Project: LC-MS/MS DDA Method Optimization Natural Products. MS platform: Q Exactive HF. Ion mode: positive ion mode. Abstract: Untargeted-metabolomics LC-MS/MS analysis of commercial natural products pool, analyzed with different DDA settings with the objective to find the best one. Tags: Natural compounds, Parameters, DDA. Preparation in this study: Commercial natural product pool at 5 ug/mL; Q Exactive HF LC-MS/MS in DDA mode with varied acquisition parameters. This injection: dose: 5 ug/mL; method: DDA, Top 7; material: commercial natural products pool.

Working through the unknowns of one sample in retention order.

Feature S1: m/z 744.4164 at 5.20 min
79.055 = 20
81.071 = 28
83.050 = 260 [C5H7O+]
88.076 = 72 [C4H10NO+]
97.074 = 18
98.097 = 36
101.060 = 22
108.886 = 19
109.065 = 1000 [C7H9O+]
114.092 = 31
116.071 = 46 [C5H10NO2+]
127.076 = 24
132.102 = 31
156.102 = 41 [C8H14NO2+]
159.140 = 20
160.097 = 33
170.049 = 17
174.113 = 332 [C8H16NO3+]
187.096 = 27
303.314 = 27
303.349 = 22
711.727 = 17
Call: [M+H]+ of C37H61NO14; best candidate, uncertain: Leucomycin A9, COC1C(O)CC(=O)OC(C)CC=CC=CC(O)C(C)CC(CC=O)C1OC1OC(C)C(OC2CC(C)(O)C(OC(C)=O)C(C)O2)C(N(C)C)C1O. Estimated probability 0.68.
Structure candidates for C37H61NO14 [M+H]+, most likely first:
Leucomycin A9, COC1C(O)CC(=O)OC(C)CC=CC=CC(O)C(C)CC(CC=O)C1OC1OC(C)C(OC2CC(C)(O)C(OC(C)=O)C(C)O2)C(N(C)C)C1O: 68%
COC1C(OC(C)=O)CC(=O)OC(C)CC=CC=CC(O)C(C)CC(CC=O)C1OC1OC(C)C(OC2CC(C)(O)C(O)C(C)O2)C(N(C)C)C1O: 4%
something else: 28%

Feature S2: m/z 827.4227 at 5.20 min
107.073 = 164 [C7H9N+•]
122.097 = 130 [C8H12N+]
124.112 = 511 [C8H14N+]
135.104 = 261 [C9H13N+•]
136.112 = 172 [C9H14N+]
140.107 = 265 [C8H14NO+]
144.081 = 131 [C10H10N+]
154.123 = 1000 [C9H16NO+]
202.122 = 123 [C13H16NO+]
222.112 = 249 [C12H16NO3+]
268.157 = 100 [C17H20N2O+•]
272.129 = 125 [C16H18NO3+]
282.134 = 213 [C14H20NO5+]
295.180 = 271 [C19H23N2O+]
353.188 = 211
381.216 = 98
469.234 = 207 [C26H33N2O6+]
512.293 = 100
651.387 = 113
751.409 = 131 [C44H55N4O7+ loss of C2H4O3]
779.406 = 122
827.424 = 179 [precursor]
Call: Ion C46H59N4O10+, likely [M+H]+ of C46H58N4O10; structure open. Estimated probability 0.86.
Structure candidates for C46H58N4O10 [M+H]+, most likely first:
CCC1(O)CC2CN(CCc3c([nH]c4ccccc34)C(C(=O)OC)(c3cc4c(cc3OC)N(C)C3C(O)(C(=O)OC)C(OC(C)=O)C5(CC)C=CC[N+]6([O-])CCC43C56)C2)C1: 10%
CCC1(O)CC2CC(C(=O)OC)(c3cc4c(cc3OC)N(C)C3C(O)(C(=O)OC)C(OC(C)=O)C5(CC)C=CCN6CCC43C65)c3[nH]c4ccccc4c3CC[N+]([O-])(C2)C1: 7%
CCC1(O)CC2CN(CCc3c([nH]c4ccccc34)C(C(=O)OC)(c3cc4c(cc3OC)N(C)C3C(O)(C(=O)OC)C(OC(=O)CO)C5(CC)C=CCN6CCC43C65)C2)C1: 7%
something else: 76%

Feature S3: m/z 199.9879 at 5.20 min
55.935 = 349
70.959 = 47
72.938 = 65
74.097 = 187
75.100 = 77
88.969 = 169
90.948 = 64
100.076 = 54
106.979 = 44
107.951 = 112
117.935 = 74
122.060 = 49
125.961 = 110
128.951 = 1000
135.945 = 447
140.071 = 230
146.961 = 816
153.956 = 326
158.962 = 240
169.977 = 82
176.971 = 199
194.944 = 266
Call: Reads as inorganic or metal-containing ion. Estimated probability 0.80.

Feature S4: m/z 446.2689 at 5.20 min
64.092 = 54
135.081 = 92 [C9H11O+]
138.092 = 72 [C8H12NO+]
144.888 = 59
150.091 = 321 [C9H12NO+]
164.107 = 86 [C10H14NO+]
164.154 = 56
173.096 = 77 [C12H13O+]
174.092 = 89 [C11H12NO+]
188.106 = 90
189.115 = 92 [C12H15NO+•]
296.165 = 75 [C19H22NO2+]
322.183 = 70
431.248 = 141
446.268 = 1000 [precursor]
Call: Tentative composition C29H36NO3+. Likely class: Steroids and steroid derivatives. Estimated probability 0.70.
Structure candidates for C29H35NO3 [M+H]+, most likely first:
CC#CC1(O)CCC2C3CCC4=CC(=O)CCC4=C3C(c3ccc(N(C)C)c(O)c3)CC21C (in silico): 14%
something else: 86%

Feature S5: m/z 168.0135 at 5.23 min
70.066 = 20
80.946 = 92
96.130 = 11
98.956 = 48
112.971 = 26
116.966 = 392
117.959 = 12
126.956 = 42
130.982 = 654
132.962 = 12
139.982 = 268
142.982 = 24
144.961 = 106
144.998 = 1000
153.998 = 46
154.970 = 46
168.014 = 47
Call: Reads as inorganic or metal-containing ion. Estimated probability 0.80.

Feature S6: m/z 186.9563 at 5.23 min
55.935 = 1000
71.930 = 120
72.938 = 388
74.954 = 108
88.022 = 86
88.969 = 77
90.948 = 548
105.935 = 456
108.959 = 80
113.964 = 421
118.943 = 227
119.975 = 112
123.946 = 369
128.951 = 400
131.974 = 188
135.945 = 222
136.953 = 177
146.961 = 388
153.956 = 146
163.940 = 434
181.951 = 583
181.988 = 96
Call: Reads as inorganic or metal-containing ion. Estimated probability 0.80.

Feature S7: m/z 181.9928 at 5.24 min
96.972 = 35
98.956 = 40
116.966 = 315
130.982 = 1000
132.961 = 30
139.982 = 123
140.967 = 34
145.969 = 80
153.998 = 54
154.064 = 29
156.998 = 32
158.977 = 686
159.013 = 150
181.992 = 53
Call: Reads as inorganic or metal-containing ion. Estimated probability 0.80.

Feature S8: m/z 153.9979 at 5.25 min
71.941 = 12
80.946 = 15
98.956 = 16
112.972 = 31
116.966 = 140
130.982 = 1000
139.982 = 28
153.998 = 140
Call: Reads as inorganic or metal-containing ion. Estimated probability 0.80.

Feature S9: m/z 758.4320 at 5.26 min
57.034 = 58 [C3H5O+]
70.004 = 47
83.050 = 366 [C5H7O+]
88.076 = 99 [C4H10NO+]
101.060 = 77 [C5H9O2+]
109.065 = 1000 [C7H9O+]
116.072 = 52 [C5H10NO2+]
127.075 = 169 [C7H11O2+]
155.896 = 52
157.087 = 54 [C8H13O3+]
164.929 = 54
174.112 = 530 [C8H16NO3+]
201.112 = 65 [C10H17O4+]
218.205 = 259
299.312 = 59
303.317 = 74
446.493 = 62
750.280 = 64
Call: [M+H]+ of C38H63NO14; best candidate, uncertain: Leucomycin A7, CCC(=O)OC1C(C)OC(OC2C(C)OC(OC3C(CC=O)CC(C)C(O)C=CC=CCC(C)OC(=O)CC(O)C3OC)C(O)C2N(C)C)CC1(C)O. Estimated probability 0.65.
Structure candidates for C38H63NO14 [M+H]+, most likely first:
Leucomycin A7, CCC(=O)OC1C(C)OC(OC2C(C)OC(OC3C(CC=O)CC(C)C(O)C=CC=CCC(C)OC(=O)CC(O)C3OC)C(O)C2N(C)C)CC1(C)O: 65%
something else: 35%

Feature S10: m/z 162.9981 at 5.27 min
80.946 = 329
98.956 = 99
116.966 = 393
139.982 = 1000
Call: Reads as inorganic or metal-containing ion. Estimated probability 0.80.

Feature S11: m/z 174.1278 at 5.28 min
55.935 = 19
57.070 = 18 [C4H9+]
118.065 = 64 [C8H8N+ loss of C4H8]
118.838 = 19
129.952 = 22
130.967 = 22
132.081 = 225 [C9H10N+ loss of C3H6]
144.081 = 28 [C10H10N+ loss of C2H6]
145.089 = 50 [C10H11N+•]
146.060 = 31
146.080 = 40
146.095 = 16
148.977 = 26
151.939 = 17
159.104 = 58 [C11H13N+•]
174.128 = 1000 [precursor]
Call: [M+H]+ of C12H15N, probably 2,2,4-Trimethyl-1,2-dihydroquinoline, CC1=CC(C)(C)Nc2ccccc21. Likely class: Quinolines and derivatives. Estimated probability 0.88.
Structure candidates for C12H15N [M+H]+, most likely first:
2,2,4-Trimethyl-1,2-dihydroquinoline, CC1=CC(C)(C)Nc2ccccc21: 88%
something else: 12%

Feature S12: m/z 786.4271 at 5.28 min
59.033 = 23
81.071 = 37
83.050 = 259 [C5H7O+]
84.081 = 36
88.076 = 58 [C4H10NO+]
98.097 = 46 [C6H12N+]
109.065 = 1000 [C7H9O+]
127.077 = 33
156.102 = 46 [C8H14NO2+]
159.808 = 25
161.151 = 23
174.112 = 453 [C8H16NO3+]
187.097 = 43 [C9H15O4+]
197.956 = 26
303.319 = 78
518.836 = 27
Call: Ion C39H64NO15+, likely [M+H]+ of C39H63NO15; structure open. Likely class: Carboxylic acids and derivatives. Estimated probability 0.98.
Structure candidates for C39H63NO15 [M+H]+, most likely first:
Leucomycin A8, COC1C(OC(C)=O)CC(=O)OC(C)CC=CC=CC(O)C(C)CC(CC=O)C1OC1OC(C)C(OC2CC(C)(O)C(OC(C)=O)C(C)O2)C(N(C)C)C1O: 30%
COC1C(O)CC(=O)OC(C)CC=CC=CC(OC(C)=O)C(C)CC(CC=O)C1OC1OC(C)C(OC2CC(C)(O)C(OC(C)=O)C(C)O2)C(N(C)C)C1O: 6%
something else: 64%

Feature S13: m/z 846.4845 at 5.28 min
83.050 = 394 [C5H7O+]
84.081 = 41 [C5H10N+]
88.076 = 163 [C4H10NO+]
98.097 = 108 [C6H12N+]
100.076 = 46 [C5H10NO+]
101.060 = 457 [C5H9O2+]
114.091 = 41 [C6H12NO+]
116.071 = 78 [C5H10NO2+]
126.064 = 42
127.076 = 144 [C7H11O2+]
132.102 = 98 [C6H14NO2+]
145.086 = 158 [C7H13O3+]
156.103 = 103 [C8H14NO2+]
174.112 = 1000 [C8H16NO3+]
236.238 = 38
303.334 = 112
460.990 = 44
687.930 = 41
Call: [M+H]+ of C42H71NO16; best candidate, uncertain: COC1C(O)CC(=O)OC(C)CC=CC=CC(OC2CC(C)(O)C(O)C(C)O2)C(C)CC(CC=O)C1OC1OC(C)C(OC2CC(C)(O)C(O)C(C)O2)C(N(C)C)C1O. Likely class: Organooxygen compounds. Estimated probability 0.56.
Structure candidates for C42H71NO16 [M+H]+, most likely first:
COC1C(O)CC(=O)OC(C)CC=CC=CC(OC2CC(C)(O)C(O)C(C)O2)C(C)CC(CC=O)C1OC1OC(C)C(OC2CC(C)(O)C(O)C(C)O2)C(N(C)C)C1O: 56%
COC1C(O)CC(=O)OC(C)CC=CC=CC(OC2CC(C)(O)C(O)CO2)C(C)CC(CC=O)C1OC1OC(C)C(OC2CC(C)(OC)C(O)C(C)O2)C(N(C)C)C1O (in silico): 3%
something else: 41%

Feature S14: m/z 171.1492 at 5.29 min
55.055 = 99 [C4H7+]
72.045 = 866 [C3H6NO+ loss of C6H13N]
83.086 = 254 [C6H11+ loss of C3H8N2O]
89.071 = 1000 [C3H9N2O+ loss of C6H10]
89.940 = 99
97.008 = 31
100.112 = 77 [C6H14N+ loss of C3H5NO]
103.940 = 26
107.951 = 73
113.107 = 47 [C6H13N2+ loss of C3H6O]
125.961 = 68
126.956 = 34
128.951 = 29
129.952 = 22
130.009 = 27
130.966 = 121
142.146 = 95
144.966 = 35
146.961 = 26
148.019 = 31
148.977 = 399
171.149 = 869 [precursor]
Call: Ion C9H19N2O+, likely [M+H]+ of C9H18N2O; structure open. Estimated probability 0.88.
Structure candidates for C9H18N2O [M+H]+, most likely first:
3-Cyclohexyl-1,1-dimethylurea, CN(C)C(=O)NC1CCCCC1: 49%
something else: 51%

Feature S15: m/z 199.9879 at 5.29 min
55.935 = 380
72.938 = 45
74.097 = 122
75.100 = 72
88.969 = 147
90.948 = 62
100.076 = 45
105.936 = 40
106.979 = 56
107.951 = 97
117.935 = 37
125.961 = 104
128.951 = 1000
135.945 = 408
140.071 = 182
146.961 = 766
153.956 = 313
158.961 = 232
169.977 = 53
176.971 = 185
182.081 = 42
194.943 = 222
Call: Reads as inorganic or metal-containing ion. Estimated probability 0.80.

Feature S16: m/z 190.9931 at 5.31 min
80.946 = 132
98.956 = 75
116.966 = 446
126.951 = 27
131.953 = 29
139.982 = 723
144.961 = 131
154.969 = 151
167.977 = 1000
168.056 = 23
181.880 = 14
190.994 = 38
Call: Reads as inorganic or metal-containing ion. Estimated probability 0.80.

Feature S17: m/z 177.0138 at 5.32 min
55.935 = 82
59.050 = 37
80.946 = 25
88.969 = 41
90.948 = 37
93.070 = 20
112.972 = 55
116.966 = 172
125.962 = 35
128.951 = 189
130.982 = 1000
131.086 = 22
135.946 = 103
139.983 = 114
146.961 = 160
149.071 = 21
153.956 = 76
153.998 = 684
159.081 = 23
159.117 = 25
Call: Reads as inorganic or metal-containing ion. Estimated probability 0.80.

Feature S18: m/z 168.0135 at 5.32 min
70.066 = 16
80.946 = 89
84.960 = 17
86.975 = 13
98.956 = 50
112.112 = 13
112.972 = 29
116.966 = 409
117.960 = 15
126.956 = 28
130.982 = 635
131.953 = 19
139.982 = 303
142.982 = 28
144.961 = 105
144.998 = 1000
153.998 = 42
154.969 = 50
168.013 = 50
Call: Reads as inorganic or metal-containing ion. Estimated probability 0.80.

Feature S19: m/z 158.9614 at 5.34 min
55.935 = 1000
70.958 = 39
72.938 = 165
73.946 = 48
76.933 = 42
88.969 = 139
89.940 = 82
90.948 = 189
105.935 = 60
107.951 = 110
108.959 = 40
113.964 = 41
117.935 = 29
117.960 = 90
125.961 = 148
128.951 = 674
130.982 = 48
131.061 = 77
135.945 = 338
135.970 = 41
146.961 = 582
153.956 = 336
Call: Reads as inorganic or metal-containing ion. Estimated probability 0.80.

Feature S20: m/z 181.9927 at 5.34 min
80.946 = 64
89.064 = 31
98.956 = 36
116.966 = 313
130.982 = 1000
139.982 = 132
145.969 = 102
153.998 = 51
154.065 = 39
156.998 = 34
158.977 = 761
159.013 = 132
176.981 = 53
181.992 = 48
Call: Reads as inorganic or metal-containing ion. Estimated probability 0.80.

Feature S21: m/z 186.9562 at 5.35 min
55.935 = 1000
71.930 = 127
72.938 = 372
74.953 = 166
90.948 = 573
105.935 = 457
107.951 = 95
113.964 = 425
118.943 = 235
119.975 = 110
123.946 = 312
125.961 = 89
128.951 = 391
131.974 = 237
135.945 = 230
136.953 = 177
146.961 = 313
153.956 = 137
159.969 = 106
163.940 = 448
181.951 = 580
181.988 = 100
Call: Reads as inorganic or metal-containing ion. Estimated probability 0.80.

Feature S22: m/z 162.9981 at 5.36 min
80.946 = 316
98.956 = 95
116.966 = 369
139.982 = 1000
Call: Reads as inorganic or metal-containing ion. Estimated probability 0.80.
